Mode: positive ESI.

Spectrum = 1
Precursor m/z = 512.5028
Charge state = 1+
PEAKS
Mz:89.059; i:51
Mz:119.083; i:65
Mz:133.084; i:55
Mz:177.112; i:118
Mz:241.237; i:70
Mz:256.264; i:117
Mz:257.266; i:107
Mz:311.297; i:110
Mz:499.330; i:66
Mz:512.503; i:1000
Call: Best ion formula, uncertain: C32H66NO3+. This scan alone may not settle the call. tR 447 s.

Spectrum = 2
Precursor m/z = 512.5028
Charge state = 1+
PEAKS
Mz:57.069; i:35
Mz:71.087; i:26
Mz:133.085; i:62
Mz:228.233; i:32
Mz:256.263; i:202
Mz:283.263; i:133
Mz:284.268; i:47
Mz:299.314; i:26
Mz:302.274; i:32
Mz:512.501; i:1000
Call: The ion is C32H66NO3+. This scan alone may not settle the call. tR 443 s.
Peak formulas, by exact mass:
m/z 512.501 precursor
m/z 283.263 C18H35O2+
m/z 256.263 C16H34NO+
m/z 228.233 C14H30NO+
m/z 57.069 C4H9+

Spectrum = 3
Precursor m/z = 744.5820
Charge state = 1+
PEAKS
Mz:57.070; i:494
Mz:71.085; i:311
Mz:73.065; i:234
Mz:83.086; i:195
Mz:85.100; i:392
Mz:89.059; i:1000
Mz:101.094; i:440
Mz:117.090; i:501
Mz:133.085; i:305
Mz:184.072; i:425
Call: Small ions: 89.059 C4H9O2+, 83.086 C6H11+, 71.085 C5H11+, 57.070 C4H9+. Often a marker: 89.059 (polyethylene glycol unit); isomers are possible. tR 444 s.

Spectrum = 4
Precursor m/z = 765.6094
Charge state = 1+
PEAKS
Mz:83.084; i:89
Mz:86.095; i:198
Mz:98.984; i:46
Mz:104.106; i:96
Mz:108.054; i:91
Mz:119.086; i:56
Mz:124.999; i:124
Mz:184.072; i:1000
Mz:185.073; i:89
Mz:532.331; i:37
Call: A weak lead: PC 33:0, C41H82NO8P, [M+NH4]+. This scan alone may not settle the call. tR 439 s.
Peak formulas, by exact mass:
m/z 184.072 C5H15NO4P+
m/z 119.086 C9H11+
m/z 104.106 C5H14NO+
m/z 98.984 H4O4P+

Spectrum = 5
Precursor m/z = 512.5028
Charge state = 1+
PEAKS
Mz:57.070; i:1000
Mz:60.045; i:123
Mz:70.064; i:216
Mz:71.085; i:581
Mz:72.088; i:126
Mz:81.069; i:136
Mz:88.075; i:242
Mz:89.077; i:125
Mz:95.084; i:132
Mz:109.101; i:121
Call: The ion is C32H66NO3+. This scan alone may not settle the call. tR 445 s.
Peak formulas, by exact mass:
m/z 109.101 C8H13+
m/z 88.075 C4H10NO+
m/z 81.069 C6H9+
m/z 71.085 C5H11+
m/z 70.064 C4H8N+
m/z 60.045 C2H6NO+
m/z 57.070 C4H9+

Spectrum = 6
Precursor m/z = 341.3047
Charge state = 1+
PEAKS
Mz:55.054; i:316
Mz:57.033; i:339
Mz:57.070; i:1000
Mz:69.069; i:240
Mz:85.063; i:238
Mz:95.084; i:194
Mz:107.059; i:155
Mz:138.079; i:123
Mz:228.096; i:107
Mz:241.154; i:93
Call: The ion is C21H41O3+. This scan alone may not settle the call. tR 448 s.
Peak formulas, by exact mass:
m/z 69.069 C5H9+
m/z 57.070 C4H9+
m/z 57.033 C3H5O+
m/z 55.054 C4H7+

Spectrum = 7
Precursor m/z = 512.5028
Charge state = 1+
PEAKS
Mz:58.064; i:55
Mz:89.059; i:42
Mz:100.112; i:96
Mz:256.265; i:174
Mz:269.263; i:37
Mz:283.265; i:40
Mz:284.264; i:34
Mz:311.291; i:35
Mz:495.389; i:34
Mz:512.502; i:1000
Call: Best ion formula, uncertain: C32H66NO3+. This scan alone may not settle the call. tR 445 s.

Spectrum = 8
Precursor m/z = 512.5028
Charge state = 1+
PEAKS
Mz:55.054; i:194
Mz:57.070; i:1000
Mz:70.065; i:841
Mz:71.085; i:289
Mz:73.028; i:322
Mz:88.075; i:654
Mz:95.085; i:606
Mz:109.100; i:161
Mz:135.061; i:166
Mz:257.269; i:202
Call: Best ion formula, uncertain: C32H66NO3+. This scan alone may not settle the call. tR 439 s.
Peak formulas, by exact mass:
m/z 95.085 C7H11+
m/z 73.028 C3H5O2+
m/z 71.085 C5H11+
m/z 57.070 C4H9+
m/z 55.054 C4H7+

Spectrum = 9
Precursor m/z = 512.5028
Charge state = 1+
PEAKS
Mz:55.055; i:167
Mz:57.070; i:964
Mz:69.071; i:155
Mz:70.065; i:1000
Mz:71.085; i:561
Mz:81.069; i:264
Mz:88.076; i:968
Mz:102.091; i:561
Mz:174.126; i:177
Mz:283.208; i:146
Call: The ion is C32H66NO3+. This scan alone may not settle the call. tR 438 s.
Peak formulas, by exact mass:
m/z 102.091 C5H12NO+
m/z 88.076 C4H10NO+
m/z 81.069 C6H9+
m/z 71.085 C5H11+
m/z 70.065 C4H8N+
m/z 69.071 C5H9+
m/z 57.070 C4H9+

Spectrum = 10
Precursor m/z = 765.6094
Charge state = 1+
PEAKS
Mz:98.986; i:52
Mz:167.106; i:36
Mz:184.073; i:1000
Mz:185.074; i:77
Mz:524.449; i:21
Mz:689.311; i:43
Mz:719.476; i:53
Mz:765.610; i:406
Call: Best ion formula, uncertain: C41H86N2O8P+. This scan alone may not settle the call. tR 439 s.
Peak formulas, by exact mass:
m/z 765.610 precursor
m/z 184.073 C5H15NO4P+

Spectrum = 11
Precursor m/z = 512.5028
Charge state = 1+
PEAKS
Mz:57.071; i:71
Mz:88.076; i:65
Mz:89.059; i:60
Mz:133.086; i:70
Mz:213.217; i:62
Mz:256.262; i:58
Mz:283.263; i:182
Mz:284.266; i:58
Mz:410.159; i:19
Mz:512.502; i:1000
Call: Best ion formula, uncertain: C32H66NO3+. tR 437 s.
Possible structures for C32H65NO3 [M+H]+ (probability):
12% 2-[dodecyl(2-hydroxyethyl)amino]ethyl hexadecanoate, CCCCCCCCCCCCCCCC(=O)OCCN(CCO)CCCCCCCCCCCC
3% N-[2,3-di(tetradecoxy)propyl]formamide, CCCCCCCCCCCCCCOCC(CNC=O)OCCCCCCCCCCCCCC
85% not listed
Peak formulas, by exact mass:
m/z 512.502 precursor
m/z 283.263 C18H35O2+
m/z 256.262 C16H34NO+
m/z 88.076 C4H10NO+
m/z 57.071 C4H9+

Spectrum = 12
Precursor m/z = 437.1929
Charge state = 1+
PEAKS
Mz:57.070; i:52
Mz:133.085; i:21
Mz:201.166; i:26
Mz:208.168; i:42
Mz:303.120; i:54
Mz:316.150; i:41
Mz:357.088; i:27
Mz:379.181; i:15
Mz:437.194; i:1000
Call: Best ion formula, uncertain: C24H30NaO6+. This scan alone may not settle the call. tR 446 s.

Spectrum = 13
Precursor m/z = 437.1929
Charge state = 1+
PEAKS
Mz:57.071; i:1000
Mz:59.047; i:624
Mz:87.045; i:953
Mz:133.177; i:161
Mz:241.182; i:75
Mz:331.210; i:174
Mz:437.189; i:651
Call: Small ions: 87.045 C4H7O2+, 57.071 C4H9+. tR 447 s.

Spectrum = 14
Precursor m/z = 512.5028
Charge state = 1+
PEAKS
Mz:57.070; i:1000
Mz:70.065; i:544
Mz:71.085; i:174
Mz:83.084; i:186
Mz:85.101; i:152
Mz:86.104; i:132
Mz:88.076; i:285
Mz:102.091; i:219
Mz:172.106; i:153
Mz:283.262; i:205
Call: The ion is C32H66NO3+. This scan alone may not settle the call. tR 446 s.
Peak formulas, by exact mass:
m/z 283.262 C18H35O2+
m/z 102.091 C5H12NO+
m/z 88.076 C4H10NO+
m/z 85.101 C6H13+
m/z 71.085 C5H11+
m/z 70.065 C4H8N+
m/z 57.070 C4H9+

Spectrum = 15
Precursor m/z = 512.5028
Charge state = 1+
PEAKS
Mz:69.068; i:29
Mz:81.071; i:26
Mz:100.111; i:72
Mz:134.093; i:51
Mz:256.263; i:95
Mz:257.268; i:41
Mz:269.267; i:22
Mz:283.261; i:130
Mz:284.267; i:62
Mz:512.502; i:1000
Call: Best ion formula, uncertain: C32H66NO3+. tR 445 s.

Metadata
Acquired on: 6545 Q-TOF LC/MS
Study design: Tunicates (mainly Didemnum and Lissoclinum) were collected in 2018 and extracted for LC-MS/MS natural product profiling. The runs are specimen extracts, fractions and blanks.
Run details: method: Agilent 6545 Q-TOF LC/MS; run type: blank
Title: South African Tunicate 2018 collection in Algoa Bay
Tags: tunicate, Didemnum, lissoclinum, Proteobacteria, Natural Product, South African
